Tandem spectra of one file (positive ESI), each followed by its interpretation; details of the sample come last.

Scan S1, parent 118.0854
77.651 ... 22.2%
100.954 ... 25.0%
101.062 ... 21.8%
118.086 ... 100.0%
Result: The ion is C5H12NO2+. A better scan would help confirm this. RT 4.3 min.

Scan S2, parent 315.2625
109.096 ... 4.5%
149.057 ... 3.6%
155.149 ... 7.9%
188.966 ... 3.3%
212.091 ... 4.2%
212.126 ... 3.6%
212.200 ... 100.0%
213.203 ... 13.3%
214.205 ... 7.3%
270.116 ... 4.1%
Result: [M+H]+ of C17H34N2O3; best candidate, uncertain: 2-[3-(decanoylamino)propyl-dimethylazaniumyl]acetate, CCCCCCCCCC(=O)NCCC[N+](C)(C)CC(=O)[O-]. A better scan would help confirm this. RT 4.1 min.
Peak assignments: 212.200 C13H26NO+
Chance of each structure for C17H34N2O3 [M+H]+: 2-[3-(decanoylamino)propyl-dimethylazaniumyl]acetate, CCCCCCCCCC(=O)NCCC[N+](C)(C)CC(=O)[O-] 0.62 | not listed 0.38

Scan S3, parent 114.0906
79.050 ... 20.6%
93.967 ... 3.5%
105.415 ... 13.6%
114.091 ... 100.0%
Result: The ion is C6H12NO+. A better scan would help confirm this. RT 4.3 min.

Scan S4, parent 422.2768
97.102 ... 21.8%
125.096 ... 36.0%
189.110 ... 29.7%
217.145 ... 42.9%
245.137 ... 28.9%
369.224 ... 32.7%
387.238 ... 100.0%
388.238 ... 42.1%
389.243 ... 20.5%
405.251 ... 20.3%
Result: The ion is C20H40NO8+. Class: Fatty Acyls. A better scan would help confirm this. RT 4.3 min.
Peak assignments: 97.102 C7H13+ | 125.096 C8H13O+ | 245.137 C12H21O5+ | 369.224 C20H33O6+ | 387.238 C20H35O7+ | 405.251 C20H37O8+

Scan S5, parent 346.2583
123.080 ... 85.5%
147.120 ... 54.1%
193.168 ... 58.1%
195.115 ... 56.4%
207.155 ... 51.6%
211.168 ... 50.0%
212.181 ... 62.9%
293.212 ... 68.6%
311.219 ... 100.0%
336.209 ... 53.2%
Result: Best ion formula, uncertain: C18H36NO5+. A better scan would help confirm this. Much of the strong signal is not assigned to this ion. RT 3.9 min.

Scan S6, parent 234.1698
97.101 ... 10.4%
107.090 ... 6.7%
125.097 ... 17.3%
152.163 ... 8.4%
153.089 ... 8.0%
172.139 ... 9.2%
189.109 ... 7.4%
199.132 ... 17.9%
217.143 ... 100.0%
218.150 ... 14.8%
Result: [M+NH4]+ of C11H20O4; best candidate, uncertain: azelaic acid monoethyl ester, CCOC(=O)CCCCCCCC(=O)O. A better scan would help confirm this. RT 4.4 min.
Peak assignments: 97.101 C7H13+ | 125.097 C8H13O+ | 199.132 C11H19O3+ | 217.143 C11H21O4+
Chance of each structure for C11H20O4 [M+NH4]+: azelaic acid monoethyl ester, CCOC(=O)CCCCCCCC(=O)O 0.62 | not listed 0.38

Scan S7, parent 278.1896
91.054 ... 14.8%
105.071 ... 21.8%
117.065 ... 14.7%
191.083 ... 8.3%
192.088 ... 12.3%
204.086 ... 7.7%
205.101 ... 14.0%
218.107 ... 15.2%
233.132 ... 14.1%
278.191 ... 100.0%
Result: The ion is C20H24N+. RT 4.2 min.

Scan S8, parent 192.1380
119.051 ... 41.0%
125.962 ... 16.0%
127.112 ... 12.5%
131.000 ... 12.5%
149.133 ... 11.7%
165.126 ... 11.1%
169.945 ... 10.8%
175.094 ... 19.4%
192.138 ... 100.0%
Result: Best ion formula, uncertain: C12H18NO+. RT 4.4 min.
Peak assignments: 119.051 C8H7O+ | 127.112 C8H15O+ | 149.133 C11H17+ | 165.126 C11H17O+ | 192.138 C12H18NO+ precursor

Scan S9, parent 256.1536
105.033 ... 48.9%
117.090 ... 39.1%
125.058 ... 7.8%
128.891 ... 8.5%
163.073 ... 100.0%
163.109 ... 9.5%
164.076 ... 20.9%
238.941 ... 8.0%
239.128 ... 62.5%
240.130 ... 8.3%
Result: Ion C13H22NO4+, likely [M+NH4]+ of C13H18O4; structure open. Class: Benzene and substituted derivatives. A better scan would help confirm this. RT 4.3 min.
Peak assignments: 105.033 C7H5O+ | 117.090 C6H13O2+ | 239.128 C13H19O4+

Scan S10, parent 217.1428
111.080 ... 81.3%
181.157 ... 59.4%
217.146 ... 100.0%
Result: Ion C11H21O4+, likely [M+H]+ of C11H20O4; structure open. A better scan would help confirm this. RT 4.0 min.
Peak assignments: 111.080 C7H11O+
Chance of each structure for C11H20O4 [M+H]+: Undecanedioic acid, O=C(O)CCCCCCCCCC(=O)O 0.27 | 9-hydroxy-10-oxoundecanoic acid, CC(=O)C(O)CCCCCCCC(=O)O 0.05 | 3,7-dimethylnonanedioic acid, CC(CCCC(C)CC(=O)O)CC(=O)O 0.05 | not listed 0.63

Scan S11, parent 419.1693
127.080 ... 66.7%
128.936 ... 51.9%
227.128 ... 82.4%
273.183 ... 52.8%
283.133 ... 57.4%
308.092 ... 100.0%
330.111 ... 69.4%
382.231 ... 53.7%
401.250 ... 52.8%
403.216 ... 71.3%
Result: The ion is C22H27O8+. A better scan would help confirm this. Much of the strong signal is not assigned to this ion. RT 3.8 min.

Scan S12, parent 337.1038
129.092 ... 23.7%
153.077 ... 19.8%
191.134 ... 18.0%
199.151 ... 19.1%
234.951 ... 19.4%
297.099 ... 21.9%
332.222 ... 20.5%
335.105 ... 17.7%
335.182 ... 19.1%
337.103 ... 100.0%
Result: Best ion formula, uncertain: C18H18NaO5+. This ion alone may not settle the call. RT 3.9 min.

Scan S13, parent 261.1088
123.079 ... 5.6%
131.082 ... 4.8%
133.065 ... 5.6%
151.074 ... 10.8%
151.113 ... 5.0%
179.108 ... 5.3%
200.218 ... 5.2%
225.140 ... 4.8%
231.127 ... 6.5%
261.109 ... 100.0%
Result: Best ion formula, uncertain: C13H18NaO4+. A better scan would help confirm this. RT 4.2 min.

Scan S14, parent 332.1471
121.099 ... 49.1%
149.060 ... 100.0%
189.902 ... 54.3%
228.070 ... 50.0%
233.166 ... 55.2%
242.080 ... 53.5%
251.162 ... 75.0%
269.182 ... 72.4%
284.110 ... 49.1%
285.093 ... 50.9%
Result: Best ion formula, uncertain: C18H22NO5+. A better scan would help confirm this. Much of the strong signal is not assigned to this ion. RT 4.0 min.

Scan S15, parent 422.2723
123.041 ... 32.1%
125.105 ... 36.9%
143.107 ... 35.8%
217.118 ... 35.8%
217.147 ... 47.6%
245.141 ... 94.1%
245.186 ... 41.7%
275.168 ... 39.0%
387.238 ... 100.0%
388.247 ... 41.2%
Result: The ion is C20H40NO8+. A better scan would help confirm this. Much of the strong signal is not assigned to this ion. RT 4.3 min.

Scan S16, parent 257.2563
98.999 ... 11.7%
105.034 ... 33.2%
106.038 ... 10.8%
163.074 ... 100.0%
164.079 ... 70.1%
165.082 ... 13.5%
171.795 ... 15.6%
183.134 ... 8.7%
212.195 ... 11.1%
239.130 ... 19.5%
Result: Best ion formula, uncertain: C15H33N2O+. A better scan would help confirm this. Much of the strong signal is not assigned to this ion. RT 4.2 min.

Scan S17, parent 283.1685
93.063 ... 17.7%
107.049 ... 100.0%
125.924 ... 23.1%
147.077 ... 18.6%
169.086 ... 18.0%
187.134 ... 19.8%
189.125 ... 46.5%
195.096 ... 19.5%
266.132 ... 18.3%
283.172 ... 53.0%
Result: Best ion formula, uncertain: C19H23O2+. A better scan would help confirm this. Much of the strong signal is not assigned to this ion. RT 3.7 min.

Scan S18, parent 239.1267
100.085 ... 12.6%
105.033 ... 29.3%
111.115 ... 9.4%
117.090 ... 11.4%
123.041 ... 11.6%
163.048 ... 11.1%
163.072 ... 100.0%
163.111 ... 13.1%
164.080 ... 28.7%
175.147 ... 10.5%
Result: The ion is C13H19O4+. A better scan would help confirm this. Much of the strong signal is not assigned to this ion. RT 4.2 min.

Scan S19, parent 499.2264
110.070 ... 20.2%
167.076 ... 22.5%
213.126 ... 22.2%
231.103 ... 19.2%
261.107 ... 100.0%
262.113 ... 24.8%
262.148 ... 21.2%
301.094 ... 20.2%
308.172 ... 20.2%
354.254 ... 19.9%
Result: Best ion formula, uncertain: C26H36NaO8+. This ion alone may not settle the call. Much of the strong signal is not assigned to this ion. RT 4.2 min.

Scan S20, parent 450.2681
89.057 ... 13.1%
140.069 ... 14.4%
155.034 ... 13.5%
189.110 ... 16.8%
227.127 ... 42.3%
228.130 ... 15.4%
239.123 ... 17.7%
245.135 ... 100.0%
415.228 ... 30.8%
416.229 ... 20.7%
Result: The ion is C21H40NO9+. A better scan would help confirm this. RT 4.4 min.

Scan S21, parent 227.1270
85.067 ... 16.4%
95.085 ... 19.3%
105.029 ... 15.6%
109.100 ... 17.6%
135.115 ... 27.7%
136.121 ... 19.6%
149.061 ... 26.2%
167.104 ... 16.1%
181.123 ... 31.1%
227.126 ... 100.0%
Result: Best ion formula, uncertain: C12H19O4+. RT 3.8 min.

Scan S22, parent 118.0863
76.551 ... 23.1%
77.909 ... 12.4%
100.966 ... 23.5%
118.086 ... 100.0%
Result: The ion is C5H12NO2+. A better scan would help confirm this. RT 4.5 min.

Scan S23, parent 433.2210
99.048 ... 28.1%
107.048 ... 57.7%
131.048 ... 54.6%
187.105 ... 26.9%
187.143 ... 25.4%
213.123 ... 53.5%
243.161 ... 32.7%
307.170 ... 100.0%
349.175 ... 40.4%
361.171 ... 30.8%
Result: Best ion formula, uncertain: C24H33O7+. A better scan would help confirm this. Much of the strong signal is not assigned to this ion. RT 3.7 min.

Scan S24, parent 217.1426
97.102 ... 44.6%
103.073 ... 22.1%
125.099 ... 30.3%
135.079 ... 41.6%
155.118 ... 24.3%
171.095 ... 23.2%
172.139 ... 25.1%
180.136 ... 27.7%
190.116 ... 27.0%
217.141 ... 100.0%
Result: Best ion formula, uncertain: C11H21O4+. RT 4.4 min.

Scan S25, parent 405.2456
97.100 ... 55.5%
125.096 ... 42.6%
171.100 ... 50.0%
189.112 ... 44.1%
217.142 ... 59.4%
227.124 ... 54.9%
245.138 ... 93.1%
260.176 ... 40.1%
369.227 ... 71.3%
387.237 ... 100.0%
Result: Best ion formula, uncertain: C21H35F2O5+. A better scan would help confirm this. RT 4.3 min.

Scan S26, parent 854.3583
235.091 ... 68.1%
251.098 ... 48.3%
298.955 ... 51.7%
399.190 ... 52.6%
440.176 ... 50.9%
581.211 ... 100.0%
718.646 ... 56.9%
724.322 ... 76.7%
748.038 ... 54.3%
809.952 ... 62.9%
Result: Best ion formula, uncertain: C44H56NO16+. This ion alone may not settle the call. RT 3.8 min.
Peak assignments: 440.176 C17H30NO12+ | 581.211 C24H37O16+ | 724.322 C35H50NO15+

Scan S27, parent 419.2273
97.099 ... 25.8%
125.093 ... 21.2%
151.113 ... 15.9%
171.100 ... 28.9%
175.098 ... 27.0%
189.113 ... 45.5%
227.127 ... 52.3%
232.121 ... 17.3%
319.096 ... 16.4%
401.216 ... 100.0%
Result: Best ion formula, uncertain: C20H35O9+. RT 4.2 min.
Peak assignments: 151.113 C10H15O+ | 171.100 C9H15O3+ | 175.098 C8H15O4+ | 189.113 C9H17O4+ | 227.127 C12H19O4+ | 401.216 C20H33O8+

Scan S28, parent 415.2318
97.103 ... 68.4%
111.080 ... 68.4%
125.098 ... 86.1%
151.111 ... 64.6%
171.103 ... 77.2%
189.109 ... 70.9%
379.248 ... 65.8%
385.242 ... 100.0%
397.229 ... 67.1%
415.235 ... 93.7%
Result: The ion is C21H35O8+. May be an in-source fragment. Much of the strong signal is not assigned to this ion. RT 4.5 min.

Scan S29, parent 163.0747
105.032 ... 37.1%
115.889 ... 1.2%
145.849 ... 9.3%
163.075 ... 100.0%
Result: Best ion formula, uncertain: C10H11O2+. RT 4.3 min.
Peak assignments: 105.032 C7H5O+ | 163.075 C10H11O2+ precursor
Chance of each structure for C10H10O2 [M+H]+: Benzoylacetone, CC(=O)CC(=O)c1ccccc1 0.30 | Allyl benzoate, C=CCOC(=O)c1ccccc1 0.04 | not listed 0.66

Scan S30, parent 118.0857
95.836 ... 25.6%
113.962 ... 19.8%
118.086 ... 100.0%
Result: Best ion formula, uncertain: C5H12NO2+. A better scan would help confirm this. RT 3.8 min.

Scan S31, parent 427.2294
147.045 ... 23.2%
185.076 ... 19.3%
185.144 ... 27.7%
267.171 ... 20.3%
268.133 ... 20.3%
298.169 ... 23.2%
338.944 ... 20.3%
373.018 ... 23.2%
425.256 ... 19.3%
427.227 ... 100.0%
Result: Best ion formula, uncertain: C21H34F2NaO5+. This ion alone may not settle the call. RT 4.3 min.

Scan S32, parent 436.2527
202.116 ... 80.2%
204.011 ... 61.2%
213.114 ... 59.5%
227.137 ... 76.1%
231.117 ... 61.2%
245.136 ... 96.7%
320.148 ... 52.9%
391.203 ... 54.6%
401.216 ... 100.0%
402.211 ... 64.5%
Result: The ion is C20H38NO9+. A better scan would help confirm this. RT 4.2 min.

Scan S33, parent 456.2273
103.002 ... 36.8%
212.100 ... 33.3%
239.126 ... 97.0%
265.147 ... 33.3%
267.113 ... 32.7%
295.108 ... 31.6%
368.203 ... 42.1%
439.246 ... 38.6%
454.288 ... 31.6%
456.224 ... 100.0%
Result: By mass alone: 103.002 C3H3O4+. Formula: undetermined. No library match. RT 4.4 min.

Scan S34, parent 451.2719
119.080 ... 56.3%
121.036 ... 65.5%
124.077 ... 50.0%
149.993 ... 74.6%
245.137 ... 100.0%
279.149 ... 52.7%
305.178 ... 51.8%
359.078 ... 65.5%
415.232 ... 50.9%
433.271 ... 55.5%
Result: Best ion formula, uncertain: C21H40NO9+. What was isolated is the M+1 isotope of that ion. RT 4.4 min.

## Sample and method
Source: Homo sapiens
Acquired on: maXis
Clinical group: healthy
Material: skin swab, Foot
Time: week 0.5
Treatment: personal products before study
Method: C18 positive ESI, maXis Q-TOF
Project: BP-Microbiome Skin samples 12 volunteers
